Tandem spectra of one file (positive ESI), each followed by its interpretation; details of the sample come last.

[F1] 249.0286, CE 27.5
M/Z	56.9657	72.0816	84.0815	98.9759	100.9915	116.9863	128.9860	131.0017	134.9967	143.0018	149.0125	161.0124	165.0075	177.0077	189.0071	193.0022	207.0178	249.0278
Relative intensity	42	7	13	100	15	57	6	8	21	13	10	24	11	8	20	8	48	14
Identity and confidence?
Reads as calcium adduct ion (CaC7H13O7+). (p = 0.71).

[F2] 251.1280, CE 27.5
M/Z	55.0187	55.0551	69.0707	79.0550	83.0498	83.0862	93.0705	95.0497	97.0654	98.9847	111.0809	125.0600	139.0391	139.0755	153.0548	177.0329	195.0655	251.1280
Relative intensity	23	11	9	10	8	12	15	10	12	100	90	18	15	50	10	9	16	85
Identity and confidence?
C14H19O4+; most likely C14H18O4 as [M+H]+. No structure assigned. (p = 0.84).
Ranked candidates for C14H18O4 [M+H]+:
  CC(C)=CC(=O)CCC(=O)CC1OC(=O)C=C1C (in silico): 0.13
  other: 0.87
Peaks:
  251.1280: precursor
  195.0655: C10H11O4+ loss of C4H8
  153.0548: C8H9O3+ loss of C6H10O
  139.0755: C8H11O2+
  139.0391: C7H7O3+
  125.0600: C7H9O2+
  111.0809: C7H11O+
  97.0654: C6H9O+
  95.0497: C6H7O+
  93.0705: C7H9+
  83.0862: C6H11+
  83.0498: C5H7O+
  79.0550: C6H7+
  69.0707: C5H9+
  55.0551: C4H7+
  55.0187: C3H3O+

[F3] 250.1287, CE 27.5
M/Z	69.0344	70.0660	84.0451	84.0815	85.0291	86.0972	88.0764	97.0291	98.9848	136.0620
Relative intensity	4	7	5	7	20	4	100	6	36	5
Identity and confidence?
C10H20NO6+; most likely C10H19NO6 as [M+H]+. No structure assigned. (p = 0.85).
Peaks:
  97.0291: C5H5O2+
  88.0764: C4H10NO+
  85.0291: C4H5O2+
  84.0815: C5H10N+
  84.0451: C4H6NO+
  70.0660: C4H8N+

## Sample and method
Organism listed for the study: Allium macrostemon
Mass spectrometer: Q Exactive
Project: Reference metabolome of Allium macrostemon, several tissues, redundant spectra removed
